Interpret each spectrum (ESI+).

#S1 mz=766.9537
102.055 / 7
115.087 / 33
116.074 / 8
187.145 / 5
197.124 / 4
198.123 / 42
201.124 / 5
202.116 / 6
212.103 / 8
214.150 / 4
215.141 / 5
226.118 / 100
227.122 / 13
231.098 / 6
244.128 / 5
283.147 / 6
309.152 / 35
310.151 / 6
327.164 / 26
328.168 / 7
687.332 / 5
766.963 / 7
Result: Low-mass fragments fit 115.087 C5H11N2O+, 102.055 C4H8NO2+. Formula: undetermined. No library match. tR 365 s.

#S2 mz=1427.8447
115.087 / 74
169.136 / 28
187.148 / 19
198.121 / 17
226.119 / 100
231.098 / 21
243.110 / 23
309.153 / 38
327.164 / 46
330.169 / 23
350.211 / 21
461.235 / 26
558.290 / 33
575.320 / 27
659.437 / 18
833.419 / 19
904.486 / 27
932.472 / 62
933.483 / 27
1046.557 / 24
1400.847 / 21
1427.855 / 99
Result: Precursor loses HCN to 1400.847. Low-mass fragments fit 115.087 C5H11N2O+. Formula: undetermined. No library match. tR 363 s.

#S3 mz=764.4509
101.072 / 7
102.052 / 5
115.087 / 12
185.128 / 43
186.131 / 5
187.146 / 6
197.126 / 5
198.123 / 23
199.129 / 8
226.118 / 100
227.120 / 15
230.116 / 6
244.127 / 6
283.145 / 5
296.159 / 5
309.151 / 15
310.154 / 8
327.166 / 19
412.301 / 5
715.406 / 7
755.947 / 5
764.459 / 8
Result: Low-mass fragments fit 115.087 C5H11N2O+, 101.072 C4H9N2O+. Formula: undetermined. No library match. tR 362 s.

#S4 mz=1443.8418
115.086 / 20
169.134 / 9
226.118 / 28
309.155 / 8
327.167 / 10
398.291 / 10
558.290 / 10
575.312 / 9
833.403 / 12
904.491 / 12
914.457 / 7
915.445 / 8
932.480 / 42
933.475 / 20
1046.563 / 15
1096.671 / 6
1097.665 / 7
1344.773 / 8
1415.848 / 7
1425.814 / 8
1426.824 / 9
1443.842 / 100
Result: [M+H]+ of C69H114N14O19; a weak lead is Lyngbyacyclamide A, CCCCCCCC1CC(=O)NC(C(C)C)C(=O)NC(C(O)C(C)C)C(=O)NC(CCO)C(=O)NC(CC(C)C)C(=O)NC(CCC(N)=O)C(=O)N(C)C(C(C)CC)C(=O)NC(C(O)C(N)=O)C(=O)NC(C(C)O)C(=O)N2CCCC2C(=O)NC(Cc2ccccc2)C(=O)NC(C(C)O)C(=O)N1 or something close to it. Estimated probability 0.50. tR 344 s.
Peaks: 1443.842 = C69H115N14O19+ (precursor); 1426.824 = C69H112N13O19+ (loss of NH3); 169.134 = C9H17N2O+; 115.086 = C5H11N2O+

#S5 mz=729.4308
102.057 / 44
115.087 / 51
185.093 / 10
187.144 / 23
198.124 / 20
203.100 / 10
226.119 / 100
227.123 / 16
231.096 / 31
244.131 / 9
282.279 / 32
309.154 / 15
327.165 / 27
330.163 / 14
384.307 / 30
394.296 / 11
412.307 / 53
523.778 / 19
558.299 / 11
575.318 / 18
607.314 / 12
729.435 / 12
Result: Low-mass fragments fit 115.087 C5H11N2O+, 102.057 C4H8NO2+. Formula: undetermined. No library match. tR 354 s.

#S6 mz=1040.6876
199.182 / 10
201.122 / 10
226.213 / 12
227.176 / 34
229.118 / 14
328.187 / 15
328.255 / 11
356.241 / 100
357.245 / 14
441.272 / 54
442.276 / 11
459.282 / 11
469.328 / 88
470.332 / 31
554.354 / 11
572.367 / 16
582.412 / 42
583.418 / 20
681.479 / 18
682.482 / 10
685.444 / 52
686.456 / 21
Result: [M+H]+ of C52H93N7O14; a weak lead is CC(C)CCCCCCCCC(O)CC(=O)NC(CCC(=O)O)C(=O)NC(CC(C)C)C(=O)NC(CC(C)C)C(=O)NC(C(=O)NC(CC(=O)O)C(=O)NC(CC(C)C)C(=O)NC(CC(C)C)C(=O)O)C(C)C or something close to it. Class: Carboxylic acids and derivatives. Estimated probability 0.51. tR 415 s.
Peaks: 229.118 = C10H17N2O4+; 227.176 = C12H23N2O2+; 199.182 = C11H23N2O+
Candidates for C52H93N7O14 [M+H]+, with the chance of each: CC(C)CCCCCCCCC(O)CC(=O)NC(CCC(=O)O)C(=O)NC(CC(C)C)C(=O)NC(CC(C)C)C(=O)NC(C(=O)NC(CC(=O)O)C(=O)NC(CC(C)C)C(=O)NC(CC(C)C)C(=O)O)C(C)C: 10%; Gageostatin A, CCC(C)CCCCCCCC(O)CC(=O)NC(CCC(=O)O)C(=O)NC(CC(C)C)C(=O)NC(CC(C)C)C(=O)NC(C(=O)NC(CC(=O)O)C(=O)NC(CC(C)C)C(=O)NC(CC(C)C)C(=O)O)C(C)C: 8%; CCCCCCCCCCCC(O)CC(=O)NC(CCC(=O)O)C(=O)NC(CC(C)C)C(=O)NC(CC(C)C)C(=O)NC(C(=O)NC(CC(=O)O)C(=O)NC(CC(C)C)C(=O)NC(CC(C)C)C(=O)O)C(C)C: 7%; something else: 75%

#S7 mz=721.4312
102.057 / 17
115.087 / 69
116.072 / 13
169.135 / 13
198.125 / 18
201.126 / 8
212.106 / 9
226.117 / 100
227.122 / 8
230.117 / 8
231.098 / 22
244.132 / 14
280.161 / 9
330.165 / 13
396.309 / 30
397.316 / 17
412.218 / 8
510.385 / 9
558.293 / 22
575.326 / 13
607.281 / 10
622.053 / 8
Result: Low-mass fragments fit 116.072 C5H10NO2+, 115.087 C5H11N2O+. Formula: undetermined. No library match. tR 374 s.

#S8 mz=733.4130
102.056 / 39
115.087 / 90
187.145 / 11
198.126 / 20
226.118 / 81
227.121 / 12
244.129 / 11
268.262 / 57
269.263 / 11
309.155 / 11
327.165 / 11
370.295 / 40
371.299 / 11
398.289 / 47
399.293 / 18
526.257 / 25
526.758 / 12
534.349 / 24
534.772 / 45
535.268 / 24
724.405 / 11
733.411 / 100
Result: Low-mass fragments fit 115.087 C5H11N2O+, 102.056 C4H8NO2+. Formula: undetermined. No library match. tR 340 s.

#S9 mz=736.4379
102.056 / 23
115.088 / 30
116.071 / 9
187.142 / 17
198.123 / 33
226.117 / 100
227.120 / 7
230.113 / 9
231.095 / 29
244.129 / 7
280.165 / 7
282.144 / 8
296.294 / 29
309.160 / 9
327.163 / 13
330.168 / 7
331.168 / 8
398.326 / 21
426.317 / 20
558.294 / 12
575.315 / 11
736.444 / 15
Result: Low-mass fragments fit 116.071 C5H10NO2+, 115.088 C5H11N2O+, 102.056 C4H8NO2+. Formula: undetermined. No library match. tR 368 s.

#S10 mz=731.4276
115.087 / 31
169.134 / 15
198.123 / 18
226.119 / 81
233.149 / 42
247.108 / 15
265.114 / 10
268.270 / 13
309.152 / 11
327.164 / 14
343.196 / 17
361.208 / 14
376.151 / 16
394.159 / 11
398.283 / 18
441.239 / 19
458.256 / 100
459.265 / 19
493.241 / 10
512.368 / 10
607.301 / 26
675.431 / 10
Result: Low-mass fragments fit 115.087 C5H11N2O+. Formula: undetermined. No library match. tR 328 s.

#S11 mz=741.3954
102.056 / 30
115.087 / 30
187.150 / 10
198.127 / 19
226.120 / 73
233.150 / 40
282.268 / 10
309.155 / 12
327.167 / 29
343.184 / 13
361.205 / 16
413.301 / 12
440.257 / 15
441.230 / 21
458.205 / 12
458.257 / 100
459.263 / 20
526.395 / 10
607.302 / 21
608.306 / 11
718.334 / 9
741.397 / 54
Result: Low-mass fragments fit 115.087 C5H11N2O+, 102.056 C4H8NO2+. Formula: undetermined. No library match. tR 343 s.

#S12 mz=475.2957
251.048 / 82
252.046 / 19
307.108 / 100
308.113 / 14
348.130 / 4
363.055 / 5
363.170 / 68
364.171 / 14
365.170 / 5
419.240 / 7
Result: Ion C28H44O4P+, likely [M+H]+ of C28H43O4P; structure open. Class: Organic phosphoric acids and derivatives. Estimated probability 0.89. tR 428 s.
Peaks: 363.170 = C20H28O4P+ (loss of C8H16); 307.108 = C16H20O4P+ (loss of C12H24)
Candidates for C28H43O4P [M+H]+, with the chance of each: bis(2,4-ditert-butylphenyl) hydrogen phosphate, CC(C)(C)c1ccc(OP(=O)(O)Oc2ccc(C(C)(C)C)cc2C(C)(C)C)c(C(C)(C)C)c1: 30%; bis(2,6-ditert-butylphenyl) hydrogen phosphate, CC(C)(C)c1cccc(C(C)(C)C)c1OP(=O)(O)Oc1c(C(C)(C)C)cccc1C(C)(C)C: 7%; CC(C)(C)CC(C)(C)c1ccc(OP(=O)(O)Oc2ccc(C(C)(C)CC(C)(C)C)cc2)cc1: 4%; bis(3,5-ditert-butylphenyl) hydrogen phosphate, CC(C)(C)c1cc(OP(=O)(O)Oc2cc(C(C)(C)C)cc(C(C)(C)C)c2)cc(C(C)(C)C)c1: 3%; something else: 56%

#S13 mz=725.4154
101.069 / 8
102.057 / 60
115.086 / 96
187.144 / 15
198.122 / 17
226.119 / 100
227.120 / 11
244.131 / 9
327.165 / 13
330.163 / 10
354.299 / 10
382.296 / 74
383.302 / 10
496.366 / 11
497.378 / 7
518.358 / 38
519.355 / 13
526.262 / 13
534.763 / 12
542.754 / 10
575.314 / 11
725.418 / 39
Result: Low-mass fragments fit 115.086 C5H11N2O+. Formula: undetermined. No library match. tR 360 s.

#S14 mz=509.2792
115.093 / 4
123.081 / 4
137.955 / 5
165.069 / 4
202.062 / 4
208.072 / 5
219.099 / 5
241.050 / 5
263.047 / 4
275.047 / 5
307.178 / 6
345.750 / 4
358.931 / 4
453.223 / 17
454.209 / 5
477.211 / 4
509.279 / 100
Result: Best ion formula, uncertain: C29H43NaO4P+. Another ion of the same compound would help confirm this. tR 411 s.

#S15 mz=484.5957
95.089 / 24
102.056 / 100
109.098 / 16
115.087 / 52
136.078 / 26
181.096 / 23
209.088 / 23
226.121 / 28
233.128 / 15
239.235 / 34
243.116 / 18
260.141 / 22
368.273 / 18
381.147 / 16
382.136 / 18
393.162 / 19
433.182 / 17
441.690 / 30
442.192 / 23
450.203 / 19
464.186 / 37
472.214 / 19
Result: Low-mass fragments fit 115.087 C5H11N2O+, 102.056 C4H8NO2+. Formula: undetermined. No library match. tR 351 s.

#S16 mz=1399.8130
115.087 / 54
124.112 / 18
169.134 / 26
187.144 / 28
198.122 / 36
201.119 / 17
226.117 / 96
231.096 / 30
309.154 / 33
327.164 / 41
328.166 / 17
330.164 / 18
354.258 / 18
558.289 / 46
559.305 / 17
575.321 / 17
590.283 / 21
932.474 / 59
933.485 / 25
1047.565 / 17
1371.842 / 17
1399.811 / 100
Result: Low-mass fragments fit 124.112 C8H14N+, 115.087 C5H11N2O+. Formula: undetermined. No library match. tR 341 s.

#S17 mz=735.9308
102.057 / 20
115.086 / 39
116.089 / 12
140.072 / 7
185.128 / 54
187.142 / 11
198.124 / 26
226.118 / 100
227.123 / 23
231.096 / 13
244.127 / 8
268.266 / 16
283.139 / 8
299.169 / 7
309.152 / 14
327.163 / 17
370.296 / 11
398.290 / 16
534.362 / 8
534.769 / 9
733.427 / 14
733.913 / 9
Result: Low-mass fragments fit 140.072 C7H10NO2+, 115.086 C5H11N2O+. Formula: undetermined. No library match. tR 346 s.

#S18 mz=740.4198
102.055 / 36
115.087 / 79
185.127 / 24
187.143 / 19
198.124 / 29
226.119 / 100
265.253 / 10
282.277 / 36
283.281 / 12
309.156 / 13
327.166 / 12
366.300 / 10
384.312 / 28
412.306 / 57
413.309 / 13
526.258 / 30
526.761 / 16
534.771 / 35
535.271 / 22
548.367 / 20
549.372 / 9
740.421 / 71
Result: Low-mass fragments fit 115.087 C5H11N2O+, 102.055 C4H8NO2+. Formula: undetermined. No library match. tR 355 s.

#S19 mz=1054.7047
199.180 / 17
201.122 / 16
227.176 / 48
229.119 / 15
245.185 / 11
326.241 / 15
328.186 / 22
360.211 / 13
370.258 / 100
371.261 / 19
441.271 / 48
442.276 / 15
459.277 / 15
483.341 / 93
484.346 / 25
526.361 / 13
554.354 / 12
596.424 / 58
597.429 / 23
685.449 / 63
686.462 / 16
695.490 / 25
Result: [M+H]+ of C53H95N7O14; a weak lead is CCC(C)CCCCCCCCC(O)CC(=O)NC(CCC(=O)O)C(=O)NC(CC(C)C)C(=O)NC(CC(C)C)C(=O)NC(C(=O)NC(CC(=O)O)C(=O)NC(CC(C)C)C(=O)NC(CC(C)C)C(=O)O)C(C)C or something close to it. Class: Carboxylic acids and derivatives. Estimated probability 0.52. tR 426 s.
Peaks: 326.241 = C12H32N5O5+; 227.176 = C12H23N2O2+
Candidates for C53H95N7O14 [M+H]+, with the chance of each: Gageostatin B, CCC(C)CC(C)CCCCCC(O)CC(=O)NC(CCC(=O)O)C(=O)NC(CC(C)C)C(=O)NC(CC(C)C)C(=O)NC(C(=O)NC(CC(=O)O)C(=O)NC(CC(C)C)C(=O)NC(CC(C)C)C(=O)O)C(C)C: 10%; CCC(C)CCCCCCCCC(O)CC(=O)NC(CCC(=O)O)C(=O)NC(CC(C)C)C(=O)NC(CC(C)C)C(=O)NC(C(=O)NC(CC(=O)O)C(=O)NC(CC(C)C)C(=O)NC(CC(C)C)C(=O)O)C(C)C: 9%; CC(C)CCCCCCCCCC(O)CC(=O)NC(CCC(=O)O)C(=O)NC(CC(C)C)C(=O)NC(CC(C)C)C(=O)NC(C(=O)NC(CC(=O)O)C(=O)NC(CC(C)C)C(=O)NC(CC(C)C)C(=O)O)C(C)C: 8%; something else: 73%

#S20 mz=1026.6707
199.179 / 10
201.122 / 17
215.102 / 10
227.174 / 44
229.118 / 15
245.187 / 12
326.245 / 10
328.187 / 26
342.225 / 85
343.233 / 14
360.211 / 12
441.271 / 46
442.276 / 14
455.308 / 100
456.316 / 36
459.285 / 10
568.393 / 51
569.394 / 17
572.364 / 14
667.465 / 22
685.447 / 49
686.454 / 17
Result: [M+H]+ of C51H91N7O14; a weak lead is CC(C)CCCCCCCC(O)CC(=O)NC(CCC(=O)O)C(=O)NC(CC(C)C)C(=O)NC(CC(C)C)C(=O)NC(C(=O)NC(CC(=O)O)C(=O)NC(CC(C)C)C(=O)NC(CC(C)C)C(=O)O)C(C)C or something close to it. Class: Carboxylic acids and derivatives. Estimated probability 0.51. tR 399 s.
Peaks: 326.245 = C17H32N3O3+; 245.187 = C12H25N2O3+; 229.118 = C10H17N2O4+; 215.102 = C9H15N2O4+
Candidates for C51H91N7O14 [M+H]+, with the chance of each: CC(C)CCCCCCCC(O)CC(=O)NC(CCC(=O)O)C(=O)NC(CC(C)C)C(=O)NC(CC(C)C)C(=O)NC(C(=O)NC(CC(=O)O)C(=O)NC(CC(C)C)C(=O)NC(CC(C)C)C(=O)O)C(C)C: 31%; something else: 69%

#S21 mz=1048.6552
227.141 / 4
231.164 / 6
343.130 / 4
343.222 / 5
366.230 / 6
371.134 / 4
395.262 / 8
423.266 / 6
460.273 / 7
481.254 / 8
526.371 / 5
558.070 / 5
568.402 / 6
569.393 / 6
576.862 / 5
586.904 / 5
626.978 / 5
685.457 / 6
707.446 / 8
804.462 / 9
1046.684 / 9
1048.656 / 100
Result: [M+Na]+ of C51H91N7O14; a weak lead is CC(C)CCCCCCCC(O)CC(=O)NC(CCC(=O)O)C(=O)NC(CC(C)C)C(=O)NC(CC(C)C)C(=O)NC(C(=O)NC(CC(=O)O)C(=O)NC(CC(C)C)C(=O)NC(CC(C)C)C(=O)O)C(C)C or something close to it. Class: Carboxylic acids and derivatives. Another ion of the same compound would help confirm this. Estimated probability 0.51. tR 401 s.

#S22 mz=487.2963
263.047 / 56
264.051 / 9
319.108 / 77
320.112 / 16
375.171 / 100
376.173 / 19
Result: Tentatively CC(C)(C)c1cc2c(c(C(C)(C)C)c1)OP(=O)(O)Oc1c(cc(C(C)(C)C)cc1C(C)(C)C)C2 (C29H43O4P, [M+H]+). Class: Organic phosphoric acids and derivatives. Estimated probability 0.52. tR 412 s.
Peaks: 375.171 = C21H28O4P+ (loss of C8H16); 319.108 = C17H20O4P+ (loss of C12H24); 263.047 = C13H12O4P+
Candidates for C29H43O4P [M+H]+, with the chance of each: CC(C)(C)c1cc2c(c(C(C)(C)C)c1)OP(=O)(O)Oc1c(cc(C(C)(C)C)cc1C(C)(C)C)C2: 52%; CC(C)(C)c1ccc2c(C(C)(C)C)c1Cc1c(C(C)(C)C)ccc(c1C(C)(C)C)OP(=O)(O)O2: 4%; COP1(=O)Oc2c(cc(C(C)(C)C)cc2C(C)(C)C)-c2cc(C(C)(C)C)cc(C(C)(C)C)c2O1: 4%; CC(C)(C)c1cc2c(c(C(C)(C)C)c1)Cc1c(cc(C(C)(C)C)cc1C(C)(C)C)OP(=O)(O)O2: 4%; something else: 36%

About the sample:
Organism or sample type: Bacillus subtilis
Mass spectrometer: maXis
Strain: EA-CB0015
Genotype: morphotype S
Title: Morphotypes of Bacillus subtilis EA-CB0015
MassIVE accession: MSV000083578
